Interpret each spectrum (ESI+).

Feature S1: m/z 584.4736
83.084	2
85.100	4
87.043	3
89.059	19	C4H9O2+
97.098	2
99.078	3
101.096	2
103.038	5
108.084	3
111.118	4	C8H15+
113.133	3	C8H17+
117.091	7	C6H13O2+
133.085	23	C6H13O3+
161.115	2
166.123	2
175.130	3
177.111	19	C8H17O4+
186.120	3
221.142	3
233.176	4
285.280	8
327.205	3
329.304	8
330.316	2
371.218	4
372.236	3
435.371	3
523.418	5	C28H59O8+ loss of C2H7NO
524.429	2
567.448	61	C30H63O9+ loss of NH3
568.451	16
569.452	3
581.385	4
581.431	4
582.424	3
584.474	100	C30H66NO9+ precursor
ID: Ion formula probably C30H66NO9+. This scan alone may not settle the call. Confidence 0.73. RT = 425 s.
Possible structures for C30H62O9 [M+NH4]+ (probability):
30% CCCCCCCCCCCCCCOCCOCCOCCOCCOCCOCCOCCOCCO
70% none of these

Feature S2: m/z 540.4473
85.100	3
89.058	25
99.113	2
103.036	5
104.045	2
113.132	5	C8H17+
114.140	3
117.092	2
125.132	3
127.149	3
133.085	26
134.091	3
155.176	2
177.112	17
178.113	2
195.117	2
221.134	4
241.257	3
265.162	2
283.171	2
285.280	4
327.200	14	C14H31O8+
329.306	6
373.334	2
479.397	5
480.409	3
492.399	2
523.422	90	C28H59O8+ loss of NH3
524.428	21
525.429	4
537.380	3
540.447	100	C28H62NO8+ precursor
ID: Ion formula probably C28H62NO8+. This scan alone may not settle the call. Confidence 0.73. RT = 426 s.
Possible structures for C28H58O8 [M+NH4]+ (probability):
24% CCCCCCCCCCCCCCOCCOCCOCCOCCOCCOCCOCCO
76% none of these

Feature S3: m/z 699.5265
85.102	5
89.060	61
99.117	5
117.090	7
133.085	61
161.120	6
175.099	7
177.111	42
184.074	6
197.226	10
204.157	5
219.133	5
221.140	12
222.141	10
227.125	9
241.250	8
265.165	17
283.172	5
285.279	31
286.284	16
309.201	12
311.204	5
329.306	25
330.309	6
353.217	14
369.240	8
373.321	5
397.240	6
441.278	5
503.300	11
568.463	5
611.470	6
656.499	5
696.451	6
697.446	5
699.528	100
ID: Ion formula probably C36H75O12+. This scan alone may not settle the call. RT = 421 s

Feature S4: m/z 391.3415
83.085	2
85.100	15	C6H13+
89.059	67
91.085	2
97.100	4
99.120	2
103.078	2
107.071	5
107.087	2
109.078	3
113.131	6
117.093	7
125.132	3	C9H17+
133.086	52
134.090	2
135.099	2
141.161	7
151.094	7
155.181	2
157.083	2
171.134	2
177.114	8
184.122	2
195.122	58	C8H19O5+ loss of C14H28
195.159	2
195.213	2
196.125	4
197.227	7
241.257	2
251.172	2
281.068	2
285.278	4	C18H37O2+ loss of C4H10O3
286.282	2
347.311	3
389.273	2
391.341	100	C22H47O5+ precursor
ID: C22H47O5+; most likely C22H46O5 as [M+H]+. No structure assigned. This scan alone may not settle the call. Confidence 0.77. RT = 430 s.
Possible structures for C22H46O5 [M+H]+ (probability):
27% 2-[2-[2-(2-tetradecoxyethoxy)ethoxy]ethoxy]ethanol, CCCCCCCCCCCCCCOCCOCCOCCOCCO
5% 2-[2-[2-(2-tetradecan-6-yloxyethoxy)ethoxy]ethoxy]ethanol, CCCCCCCCC(CCCCC)OCCOCCOCCOCCO
5% 1-[2-[2-[2-(2-hexoxyethoxy)ethoxy]ethoxy]ethoxy]octane, CCCCCCCCOCCOCCOCCOCCOCCCCCC
4% 1-[2-[2-[2-(2-heptoxyethoxy)ethoxy]ethoxy]ethoxy]heptane, CCCCCCCOCCOCCOCCOCCOCCCCCCC
3% 2-[2-[2-(2-tetradecan-4-yloxyethoxy)ethoxy]ethoxy]ethanol, CCCCCCCCCCC(CCC)OCCOCCOCCOCCO
56% none of these

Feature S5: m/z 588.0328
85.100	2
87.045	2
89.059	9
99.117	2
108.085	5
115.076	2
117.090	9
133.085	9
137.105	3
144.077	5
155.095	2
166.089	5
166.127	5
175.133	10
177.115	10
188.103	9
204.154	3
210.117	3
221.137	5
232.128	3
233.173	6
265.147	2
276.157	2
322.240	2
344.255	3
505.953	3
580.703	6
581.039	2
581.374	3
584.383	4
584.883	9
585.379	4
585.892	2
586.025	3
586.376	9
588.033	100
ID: Small ions: 144.077 C5H10N3O2+, 99.117 C7H15+, 89.059 C4H9O2+. Often a marker: 89.059 (polyethylene glycol unit); isomers are possible. RT = 434 s

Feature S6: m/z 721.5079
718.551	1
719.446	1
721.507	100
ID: Ion formula probably C36H74NaO12+. This ion alone may not settle the call. RT = 422 s

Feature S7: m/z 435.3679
85.101	10	C6H13+
86.105	5
89.060	91
97.102	7	C7H13+
99.115	9
103.076	6	C5H11O2+
107.071	5	C4H11O3+
111.048	4
113.135	5
117.097	5
125.132	4	C9H17+
133.085	100
134.089	7
151.094	9
177.111	26
178.119	6
195.109	5
197.227	10	C14H29+
204.128	4
221.137	6
239.147	80
240.149	7
285.275	19
304.104	4
329.295	8
347.317	4
373.302	6
391.337	6
415.351	7
416.322	5
416.366	4
417.324	4
433.269	6
433.294	7
433.326	6
435.367	93	C24H51O6+ precursor
ID: C24H51O6+; most likely C24H50O6 as [M+H]+. No structure assigned. This scan alone may not settle the call. Confidence 0.73. RT = 429 s.
Possible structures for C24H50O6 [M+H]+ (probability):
34% CCCCCCCCCCCCCCOCCOCCOCCOCCOCCO
17% CCCCCCCCOCCOCCOCCOCCOCCOCCCCCC
4% CCCCCCCCCCOCCOCCOCCOCCOCCOCCCC
4% CCCCCCCOCCOCCOCCOCCOCCOCCCCCCC
41% none of these

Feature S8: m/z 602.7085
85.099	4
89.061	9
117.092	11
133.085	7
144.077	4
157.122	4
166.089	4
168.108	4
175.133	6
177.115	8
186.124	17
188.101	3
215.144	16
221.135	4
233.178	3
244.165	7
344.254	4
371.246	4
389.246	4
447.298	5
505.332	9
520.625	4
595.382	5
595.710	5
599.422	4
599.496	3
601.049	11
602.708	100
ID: Small ions: 157.122 C9H17O2+, 144.077 C5H10N3O2+. RT = 434 s

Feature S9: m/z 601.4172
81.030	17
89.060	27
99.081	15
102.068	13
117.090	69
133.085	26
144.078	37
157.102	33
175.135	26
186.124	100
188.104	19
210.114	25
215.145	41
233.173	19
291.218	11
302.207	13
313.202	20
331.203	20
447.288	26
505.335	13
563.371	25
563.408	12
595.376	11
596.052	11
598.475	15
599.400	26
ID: Small ions: 99.081 C6H11O+, 89.060 C4H9O2+. Often a marker: 89.060 (polyethylene glycol unit); isomers are possible. RT = 435 s

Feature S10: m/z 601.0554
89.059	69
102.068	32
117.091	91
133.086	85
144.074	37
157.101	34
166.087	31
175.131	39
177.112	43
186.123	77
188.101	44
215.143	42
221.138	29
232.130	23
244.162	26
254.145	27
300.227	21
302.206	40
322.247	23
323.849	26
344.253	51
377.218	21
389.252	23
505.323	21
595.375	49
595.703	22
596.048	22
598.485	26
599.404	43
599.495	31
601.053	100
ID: Small ions: 157.101 C12H13+, 133.086 C6H13O3+, 89.059 C4H9O2+. Often a marker: 133.086 (polyethylene glycol unit), 89.059 (polyethylene glycol unit); isomers are possible. RT = 434 s

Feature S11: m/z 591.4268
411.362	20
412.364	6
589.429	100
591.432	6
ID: Ion formula probably C35H59O7+. Some main peaks are unassigned, so the spectrum may be mixed. RT = 423 s

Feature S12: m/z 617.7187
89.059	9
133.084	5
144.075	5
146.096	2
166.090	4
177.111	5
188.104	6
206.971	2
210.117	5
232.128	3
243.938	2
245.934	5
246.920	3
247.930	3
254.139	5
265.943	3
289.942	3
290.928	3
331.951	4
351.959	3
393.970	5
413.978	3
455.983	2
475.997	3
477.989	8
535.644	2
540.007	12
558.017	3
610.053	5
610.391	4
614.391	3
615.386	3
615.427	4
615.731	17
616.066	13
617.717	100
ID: Reads as inorganic or metal-containing ion. This scan alone may not settle the call. Confidence 0.78. RT = 432 s

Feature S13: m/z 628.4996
85.099	2
89.059	16	C4H9O2+
97.102	1	C7H13+
99.119	1
103.038	2	C4H7O3+
111.118	1
113.131	1
117.091	3	C6H13O2+
127.148	1	C9H19+
133.085	11
135.104	2
137.131	1
141.163	2	C10H21+
177.113	9
178.114	2
191.110	2
197.225	2	C14H29+
221.140	4	C13H19NO2+•
253.171	2
285.248	1
285.283	5
329.304	1	C20H41O3+
415.255	4	C18H39O10+
437.341	2
567.447	2	C30H63O9+ loss of C2H7NO
607.472	1
611.474	23	C32H67O10+ loss of NH3
612.478	8
613.474	3
625.032	2
625.369	2
625.406	2
625.453	2
626.418	6
626.910	5
628.500	100	C32H70NO10+ precursor
ID: C32H70NO10+; most likely C32H66O10 as [M+NH4]+. No structure assigned. This scan alone may not settle the call. Confidence 0.81. RT = 423 s.
Possible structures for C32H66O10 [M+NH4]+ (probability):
30% CCCCCCCCCCCCCCOCCOCCOCCOCCOCCOCCOCCOCCOCCO
8% CCCCCCCCOCCOCCOCCOCCOCCOCCOCCOCCOCCOCCCCCC
62% none of these

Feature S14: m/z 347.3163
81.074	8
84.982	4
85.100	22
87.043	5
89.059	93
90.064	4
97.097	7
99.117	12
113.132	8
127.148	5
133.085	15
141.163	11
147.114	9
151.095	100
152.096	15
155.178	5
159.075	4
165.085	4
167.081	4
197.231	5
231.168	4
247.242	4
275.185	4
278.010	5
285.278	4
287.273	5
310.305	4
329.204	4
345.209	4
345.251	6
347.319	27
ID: The ion is C20H43O4+. This scan alone may not settle the call. RT = 430 s

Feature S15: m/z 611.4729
85.100	10	C6H13+
87.044	9	C4H7O2+
89.059	45	C4H9O2+
90.064	3
99.116	3	C7H15+
113.130	7
117.088	6
127.146	3
133.085	58	C6H13O3+
134.084	5
161.114	5
175.093	3
177.112	56	C8H17O4+
197.228	7
205.143	4	C10H21O4+
221.139	12
222.138	4
239.129	3
241.254	5
264.260	3
265.162	5
283.175	5	C12H27O7+
285.279	34	C18H37O2+
286.288	6
303.196	3	C19H27O3+
309.186	8
329.304	12	C20H41O3+
330.305	5
353.215	6
392.344	3
415.255	20	C18H39O10+ loss of C14H28
435.321	3
523.412	4
567.444	7	C30H63O9+ loss of C2H4O
609.381	3
611.474	100	C32H67O10+ precursor
ID: Likely CCCCCCCCCCCCCCOCCOCCOCCOCCOCCOCCOCCOCCOCCO or a close isomer (C32H66O10, [M+H]+). Likely class: Organooxygen compounds. Confidence 0.71. RT = 423 s.
Possible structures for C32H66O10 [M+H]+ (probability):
71% CCCCCCCCCCCCCCOCCOCCOCCOCCOCCOCCOCCOCCOCCO
29% none of these

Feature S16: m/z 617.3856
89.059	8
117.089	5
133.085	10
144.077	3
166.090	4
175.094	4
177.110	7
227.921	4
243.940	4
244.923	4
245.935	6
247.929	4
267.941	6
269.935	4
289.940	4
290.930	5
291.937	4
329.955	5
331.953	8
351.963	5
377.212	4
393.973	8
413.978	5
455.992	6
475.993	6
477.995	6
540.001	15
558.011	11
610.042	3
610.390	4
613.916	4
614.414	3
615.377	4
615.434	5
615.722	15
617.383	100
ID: Small ions: 144.077 C5H10N3O2+, 89.059 C4H9O2+. Often a marker: 89.059 (polyethylene glycol unit); isomers are possible. RT = 434 s
